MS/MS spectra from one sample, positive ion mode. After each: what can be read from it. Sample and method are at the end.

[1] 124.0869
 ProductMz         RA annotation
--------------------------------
  124.0868      100.0 precursor
  107.0828        1.6
  107.0614       16.9
   83.0609       28.2  C4H7N2+
   82.0734        2.1
   63.0591        6.8
   56.0480        7.9
   42.0341       80.0   C2H4N+
What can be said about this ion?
Ion formula C6H10N3+; adduct and structure open. This scan alone may not settle the call. (p = 0.96). It comes off at 2410 s.

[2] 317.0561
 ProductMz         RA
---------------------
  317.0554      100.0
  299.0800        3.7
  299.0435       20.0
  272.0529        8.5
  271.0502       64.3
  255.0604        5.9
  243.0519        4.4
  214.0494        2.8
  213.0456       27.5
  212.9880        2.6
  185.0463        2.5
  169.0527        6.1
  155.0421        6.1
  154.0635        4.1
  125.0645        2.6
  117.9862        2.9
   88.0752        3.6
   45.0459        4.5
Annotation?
Mass differences fit CH2O2 to 271.0502. Fragments with one fitting formula: 88.0752 C4H10NO+. Formula candidates: C10H13N4O6S+ (score 0.14, explains 80%). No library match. It comes off at 2416 s.

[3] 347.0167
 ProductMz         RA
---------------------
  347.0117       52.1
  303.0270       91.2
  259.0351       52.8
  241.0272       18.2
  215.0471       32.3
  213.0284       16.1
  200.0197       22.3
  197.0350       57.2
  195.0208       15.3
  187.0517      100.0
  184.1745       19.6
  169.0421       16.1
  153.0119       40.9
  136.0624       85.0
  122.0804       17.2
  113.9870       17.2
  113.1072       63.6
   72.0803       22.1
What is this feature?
Mass differences fit CO2 to 303.0270. Fragments with one fitting formula: 122.0804 C4H12NO3+, 113.1072 C6H13N2+, 72.0803 C4H10N+. No confident formula. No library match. It comes off at 2418 s.

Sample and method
Species: Homo sapiens
Acquired on: 6545 Q-TOF LC/MS
Dose: 15 uL injection
Data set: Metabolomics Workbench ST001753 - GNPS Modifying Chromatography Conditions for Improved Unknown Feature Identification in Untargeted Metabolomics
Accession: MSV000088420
